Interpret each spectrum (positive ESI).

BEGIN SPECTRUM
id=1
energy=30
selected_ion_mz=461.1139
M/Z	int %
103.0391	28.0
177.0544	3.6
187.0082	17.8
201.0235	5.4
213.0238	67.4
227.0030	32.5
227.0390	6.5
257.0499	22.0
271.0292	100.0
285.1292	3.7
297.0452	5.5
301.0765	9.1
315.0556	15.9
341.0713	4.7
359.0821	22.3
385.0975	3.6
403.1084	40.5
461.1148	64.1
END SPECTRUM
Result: Neutral losses: C6H10O4 to 315.0556. Fragments with one fitting formula: 103.0391 C4H7O3+.

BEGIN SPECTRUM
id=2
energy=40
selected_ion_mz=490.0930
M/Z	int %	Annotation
70.0652	6.1	C4H8N+
73.8751	3.5
84.0808	4.0	C5H10N+
112.0389	3.5
114.0663	5.2	C4H8N3O+
125.1075	3.6
130.0653	3.8
148.0760	29.9	C9H10NO+
176.0821	26.7	C9H10N3O+
205.1080	6.1
217.1338	15.2	C13H17N2O+
259.1432	4.3
314.1033	5.6
314.1404	6.2	C16H22ClN3Na+
352.1775	15.0
388.1544	4.0
398.8144	3.5
410.1361	100.0	C19H22ClN5NaO2+ loss of SO3
END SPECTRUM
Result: Best ion formula, uncertain: C19H22ClN5NaO5S+. Likely class: Diazinanes. (p = 0.57).
Ranked candidates for C19H22ClN5O5S [M+Na]+: 0.11 O=c1n(CCCN2CCN(c3ccc(Cl)c(OS(=O)(=O)O)c3)CC2)nc2ccccn12 (in silico); 0.03 O=c1n(CCCN2CCN(c3ccc(OS(=O)(=O)O)c(Cl)c3)CC2)nc2ccccn12 (in silico); 0.86 none of these

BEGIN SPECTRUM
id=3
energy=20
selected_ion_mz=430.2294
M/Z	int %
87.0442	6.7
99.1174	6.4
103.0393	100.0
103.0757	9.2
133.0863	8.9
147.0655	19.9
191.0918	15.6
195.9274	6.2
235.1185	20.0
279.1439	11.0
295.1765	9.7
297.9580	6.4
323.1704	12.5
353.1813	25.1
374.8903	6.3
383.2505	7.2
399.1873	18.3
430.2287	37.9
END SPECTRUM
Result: Neutral losses: CH5N to 399.1873. Candidate ion formulas, none certain: C17H36NO11+ (score 0.51, explains 71%). If C17H36NO11+: main product ions: 399.1873 C16H31O11+, 353.1813 C15H29O9+, 323.1704 C14H27O8+, 295.1765 C13H27O7+, 279.1439 C12H23O7+, 235.1185 C10H19O6+, 191.0918 C8H15O5+, 147.0655 C6H11O4+, 133.0863 C6H13O3+, 103.0757 C5H11O2+, 103.0393 C4H7O3+, 99.1174 C7H15+, 87.0442 C4H7O2+.

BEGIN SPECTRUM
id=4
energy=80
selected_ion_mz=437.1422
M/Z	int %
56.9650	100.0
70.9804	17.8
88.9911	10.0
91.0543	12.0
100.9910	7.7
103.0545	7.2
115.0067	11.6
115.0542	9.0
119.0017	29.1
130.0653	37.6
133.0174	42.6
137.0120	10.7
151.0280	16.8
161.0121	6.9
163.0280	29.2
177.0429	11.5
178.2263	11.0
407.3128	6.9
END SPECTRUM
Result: The ion is C19H26NaO10+. This scan alone may not settle the call. Some main peaks are unassigned, so the spectrum may be mixed.

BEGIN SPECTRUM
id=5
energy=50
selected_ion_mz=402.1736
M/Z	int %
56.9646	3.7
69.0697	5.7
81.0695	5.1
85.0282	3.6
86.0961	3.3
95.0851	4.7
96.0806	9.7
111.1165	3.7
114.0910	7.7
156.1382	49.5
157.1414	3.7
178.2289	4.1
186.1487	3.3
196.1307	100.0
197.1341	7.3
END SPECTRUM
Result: Fragments with one fitting formula: 156.1382 C9H18NO+, 96.0806 C6H10N+, 69.0697 C5H9+. Candidate ion formulas, none certain: C16H29NNaO9+ (score 0.16, explains 64%).

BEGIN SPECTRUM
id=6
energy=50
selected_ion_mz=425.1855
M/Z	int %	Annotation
55.0538	6.1	C4H7+
114.0658	3.6
153.0478	3.4
163.0863	8.0	C9H11N2O+
181.0969	12.0	C9H13N2O2+
195.0584	44.9	C9H11N2OS+
213.0690	100.0	C9H13N2O2S+
214.0729	6.5
219.0584	29.1	C11H11N2OS+
221.0742	6.4	C11H13N2OS+
237.0688	18.1	C11H13N2O2S+
249.1057	3.9
265.0639	30.4	C12H13N2O3S+
283.0745	56.1	C12H15N2O4S+
284.0778	4.9
295.1110	3.3
END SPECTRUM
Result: Ion C19H29N4O5S+, likely [M+H]+ of C19H28N4O5S; structure open. (p = 0.78).

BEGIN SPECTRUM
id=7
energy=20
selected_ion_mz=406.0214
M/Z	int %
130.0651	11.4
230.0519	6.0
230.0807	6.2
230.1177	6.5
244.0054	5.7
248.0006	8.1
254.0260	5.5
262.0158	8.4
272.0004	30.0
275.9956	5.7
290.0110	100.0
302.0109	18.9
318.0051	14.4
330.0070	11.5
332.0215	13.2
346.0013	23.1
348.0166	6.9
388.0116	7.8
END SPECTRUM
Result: Neutral losses: C2H4O2 to 346.0013, C2H2O3 to 332.0215. Fragments with one fitting formula: 130.0651 C9H8N+.

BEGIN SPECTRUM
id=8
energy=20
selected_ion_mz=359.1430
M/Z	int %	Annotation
72.0807	3.2
114.0664	3.1
130.0652	6.2	C9H8N+
178.0322	100.0	C9H8NOS+
183.0806	77.9
183.0997	16.7
210.0435	3.3
314.0678	3.3
314.0858	26.2	C17H16NO3S+ loss of C2H7N
328.2062	3.1
359.1431	95.1	C19H23N2O3S+ (precursor)
END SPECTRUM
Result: Best ion formula, uncertain: C19H23N2O3S+. (p = 0.68).
Ranked candidates for C19H22N2O3S [M+H]+: 0.17 Deacetyl-O-demethyldiltiazem, CN(C)CCN1C(=O)C(O)C(c2ccc(O)cc2)Sc2ccccc21; 0.04 Dimethoxanate, CN(C)CCOCCOC(=O)N1c2ccccc2Sc2ccccc21; 0.79 none of these

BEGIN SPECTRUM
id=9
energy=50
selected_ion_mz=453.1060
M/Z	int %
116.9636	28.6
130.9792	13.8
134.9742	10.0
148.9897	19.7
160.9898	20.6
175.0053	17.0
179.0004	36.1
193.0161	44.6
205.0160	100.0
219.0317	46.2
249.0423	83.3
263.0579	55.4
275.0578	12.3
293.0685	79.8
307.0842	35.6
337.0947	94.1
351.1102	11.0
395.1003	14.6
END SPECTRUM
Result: Reads as iron adduct ion (FeC16H29O11+). (p = 0.69).

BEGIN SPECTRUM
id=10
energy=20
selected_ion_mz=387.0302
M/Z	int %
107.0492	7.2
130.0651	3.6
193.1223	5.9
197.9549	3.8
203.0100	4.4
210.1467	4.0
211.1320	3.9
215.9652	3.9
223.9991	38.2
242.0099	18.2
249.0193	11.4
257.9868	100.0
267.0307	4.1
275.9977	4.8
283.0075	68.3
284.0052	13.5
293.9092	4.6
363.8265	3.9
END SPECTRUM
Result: Neutral losses: C5H7NO3 to 257.9868. Fragments with one fitting formula: 107.0492 C7H7O+.

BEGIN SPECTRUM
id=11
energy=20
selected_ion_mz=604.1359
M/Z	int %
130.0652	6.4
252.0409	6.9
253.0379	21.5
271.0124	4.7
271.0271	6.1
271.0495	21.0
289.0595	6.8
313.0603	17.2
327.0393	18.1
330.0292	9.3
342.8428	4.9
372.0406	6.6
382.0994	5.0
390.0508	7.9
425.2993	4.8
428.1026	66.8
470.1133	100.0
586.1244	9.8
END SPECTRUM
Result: Neutral losses: C6H8O6 to 428.1026. Fragments with one fitting formula: 130.0652 C9H8N+.

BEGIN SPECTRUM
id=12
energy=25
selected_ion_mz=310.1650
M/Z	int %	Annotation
60.0807	12.3	C3H10N+
85.0285	100.0	C4H5O2+
98.0042	4.5
100.0754	5.8	C5H10NO+
102.0630	4.2
121.0648	37.3	C8H9O+
130.0649	5.4	C9H8N+
140.9351	5.3
199.0050	28.3
217.0151	6.9
225.0196	5.3
250.0373	5.1
251.0914	20.6	C13H15O5+ loss of C3H9N
268.0479	5.3
269.0308	7.4
278.0160	9.7
295.0194	15.8
310.1638	68.6	C16H24NO5+ (precursor)
END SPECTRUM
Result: Best ion formula, uncertain: C16H24NO5+. This scan alone may not settle the call. (p = 0.74).

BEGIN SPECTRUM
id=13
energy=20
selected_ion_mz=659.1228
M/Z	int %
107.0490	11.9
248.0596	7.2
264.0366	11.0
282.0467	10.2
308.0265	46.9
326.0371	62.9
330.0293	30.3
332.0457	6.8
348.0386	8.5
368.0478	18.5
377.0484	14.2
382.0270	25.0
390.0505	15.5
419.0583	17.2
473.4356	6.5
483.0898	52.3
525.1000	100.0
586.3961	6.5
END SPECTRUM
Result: Neutral losses: C6H8O6 to 483.0898. Fragments with one fitting formula: 107.0490 C7H7O+.

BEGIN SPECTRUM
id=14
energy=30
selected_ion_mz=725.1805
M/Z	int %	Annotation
119.0100	6.9	C5H4NaO2+
121.9650	4.2
130.0653	8.0	C9H8N+
178.2265	6.3
181.0110	4.3	C6H6NaO5+
198.0526	100.0	C10H9NNaO2+
199.0218	4.5	C6H8NaO6+
205.1826	4.1
205.8544	4.0
264.0629	6.8	C14H11NNaO3+
276.0633	19.7	C15H11NNaO3+
294.0736	37.0	C15H13NNaO4+
338.0632	13.0	C16H13NNaO6+
356.0743	78.9	C16H15NNaO7+
374.0851	57.8	C16H17NNaO8+
387.0106	4.2
475.4126	4.0
607.1622	4.1
END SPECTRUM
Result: Best ion formula, uncertain: C32H34N2NaO16+. This scan alone may not settle the call. (p = 0.83).

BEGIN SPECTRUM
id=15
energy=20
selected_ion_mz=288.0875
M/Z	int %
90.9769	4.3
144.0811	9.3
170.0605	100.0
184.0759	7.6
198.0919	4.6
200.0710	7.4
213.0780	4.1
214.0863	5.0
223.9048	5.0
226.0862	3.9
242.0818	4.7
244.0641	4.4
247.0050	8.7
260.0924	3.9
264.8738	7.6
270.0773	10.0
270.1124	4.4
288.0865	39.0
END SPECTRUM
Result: Candidate ion formulas, none certain: C15H14NO5+ (score 0.88, explains 66%). If right, neutral C15H13NO5, [M+H]+. If C15H14NO5+: peaks explained: 270.0773 C15H12NO4+, 242.0818 C14H12NO3+, 214.0863 C13H12NO2+, 200.0710 C12H10NO2+, 198.0919 C13H12NO+, 184.0759 C12H10NO+, 170.0605 C11H8NO+, 144.0811 C10H10N+.

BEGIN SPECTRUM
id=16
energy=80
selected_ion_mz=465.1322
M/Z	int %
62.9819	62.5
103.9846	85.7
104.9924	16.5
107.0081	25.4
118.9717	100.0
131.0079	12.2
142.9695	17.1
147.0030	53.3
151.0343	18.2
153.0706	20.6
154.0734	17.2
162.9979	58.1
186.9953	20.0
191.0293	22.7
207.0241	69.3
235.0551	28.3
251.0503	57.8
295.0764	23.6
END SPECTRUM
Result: Fragments with one fitting formula: 153.0706 C12H9+.

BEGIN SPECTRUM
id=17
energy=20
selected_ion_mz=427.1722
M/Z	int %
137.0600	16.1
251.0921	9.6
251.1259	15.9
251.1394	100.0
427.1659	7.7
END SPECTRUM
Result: Neutral losses: C6H8O6 to 251.1394. Fragments with one fitting formula: 137.0600 C8H9O2+.

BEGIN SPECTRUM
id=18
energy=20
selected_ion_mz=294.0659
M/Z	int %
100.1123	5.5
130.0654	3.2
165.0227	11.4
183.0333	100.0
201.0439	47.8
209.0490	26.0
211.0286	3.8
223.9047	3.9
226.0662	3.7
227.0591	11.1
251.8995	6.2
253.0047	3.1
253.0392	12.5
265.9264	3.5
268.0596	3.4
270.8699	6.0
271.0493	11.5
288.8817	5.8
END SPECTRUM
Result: Neutral losses: C5H7NO3 to 165.0227. Fragments with one fitting formula: 100.1123 C6H14N+.

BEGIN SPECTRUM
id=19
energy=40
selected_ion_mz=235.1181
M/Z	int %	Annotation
56.9651	24.5
57.0702	100.0	C4H9+
59.0494	25.8	C3H7O+
84.9599	8.8
87.0444	53.0	C4H7O2+
89.0601	31.6	C4H9O2+
91.0544	14.6	C7H7+
95.0493	7.5	C6H7O+
100.9912	10.7
103.0393	78.9	C4H7O3+
105.0700	14.3	C8H9+
119.0021	22.2
119.0857	9.2	C9H11+
123.0444	9.1	C7H7O2+
137.0123	7.1
163.0285	16.3
179.1071	51.2
189.0551	7.9
END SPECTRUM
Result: Ion C10H19O6+, likely [M+H]+ of C10H18O6; structure open. (p = 0.78).

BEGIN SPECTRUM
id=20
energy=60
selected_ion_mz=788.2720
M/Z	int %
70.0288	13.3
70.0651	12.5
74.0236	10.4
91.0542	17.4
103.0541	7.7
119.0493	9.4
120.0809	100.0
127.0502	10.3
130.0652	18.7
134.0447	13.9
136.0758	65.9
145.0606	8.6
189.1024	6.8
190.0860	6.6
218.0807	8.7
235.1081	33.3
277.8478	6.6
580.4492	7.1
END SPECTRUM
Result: Fragments with one fitting formula: 145.0606 C5H9N2O3+, 136.0758 C8H10NO+, 130.0652 C9H8N+, 127.0502 C5H7N2O2+, 120.0809 C8H10N+, 103.0541 C8H7+, 91.0542 C7H7+, 74.0236 C2H4NO2+, 70.0651 C4H8N+, 70.0288 C3H4NO+.

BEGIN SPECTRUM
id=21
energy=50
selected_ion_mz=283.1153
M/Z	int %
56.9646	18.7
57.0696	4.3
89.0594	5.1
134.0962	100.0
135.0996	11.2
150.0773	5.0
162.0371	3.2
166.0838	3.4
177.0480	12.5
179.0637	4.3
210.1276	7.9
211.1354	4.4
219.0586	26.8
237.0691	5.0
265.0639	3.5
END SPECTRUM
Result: Best ion formula, uncertain: C12H20NaO6+. This spectrum alone may not be enough to confirm it. Some main peaks are unassigned, so the spectrum may be mixed.

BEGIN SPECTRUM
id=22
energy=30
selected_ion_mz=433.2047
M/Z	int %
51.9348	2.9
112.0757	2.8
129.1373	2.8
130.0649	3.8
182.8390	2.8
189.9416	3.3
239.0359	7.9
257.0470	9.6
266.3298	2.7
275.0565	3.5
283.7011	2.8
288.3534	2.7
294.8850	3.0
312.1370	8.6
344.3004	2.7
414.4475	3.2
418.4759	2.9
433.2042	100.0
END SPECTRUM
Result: Fragments with one fitting formula: 130.0649 C9H8N+, 112.0757 C6H10NO+.

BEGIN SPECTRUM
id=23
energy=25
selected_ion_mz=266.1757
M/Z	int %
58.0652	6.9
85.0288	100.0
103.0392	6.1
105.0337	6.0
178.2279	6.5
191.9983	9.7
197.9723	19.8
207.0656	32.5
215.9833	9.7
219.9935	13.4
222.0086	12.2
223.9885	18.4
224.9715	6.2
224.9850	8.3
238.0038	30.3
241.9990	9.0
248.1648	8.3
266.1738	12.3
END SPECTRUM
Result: Best ion formula, uncertain: C15H24NO3+.

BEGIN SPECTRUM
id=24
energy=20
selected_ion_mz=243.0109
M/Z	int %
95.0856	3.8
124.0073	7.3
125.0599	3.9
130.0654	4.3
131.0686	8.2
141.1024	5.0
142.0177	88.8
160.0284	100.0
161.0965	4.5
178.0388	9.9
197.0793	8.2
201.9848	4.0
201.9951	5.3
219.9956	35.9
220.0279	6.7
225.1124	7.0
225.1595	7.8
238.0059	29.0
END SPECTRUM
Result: Reads as calcium adduct ion (CaC7H11N2O3S+). (p = 0.64).

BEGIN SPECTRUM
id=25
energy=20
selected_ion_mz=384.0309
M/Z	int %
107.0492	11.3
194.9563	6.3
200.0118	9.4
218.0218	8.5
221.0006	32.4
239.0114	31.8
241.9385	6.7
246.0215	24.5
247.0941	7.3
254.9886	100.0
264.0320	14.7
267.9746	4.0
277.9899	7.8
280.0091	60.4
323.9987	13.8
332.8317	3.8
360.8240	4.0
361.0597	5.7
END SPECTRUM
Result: Neutral losses: C5H7NO3 to 254.9886. Fragments with one fitting formula: 107.0492 C7H7O+.

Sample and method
Source given for the study: Homo sapiens
Data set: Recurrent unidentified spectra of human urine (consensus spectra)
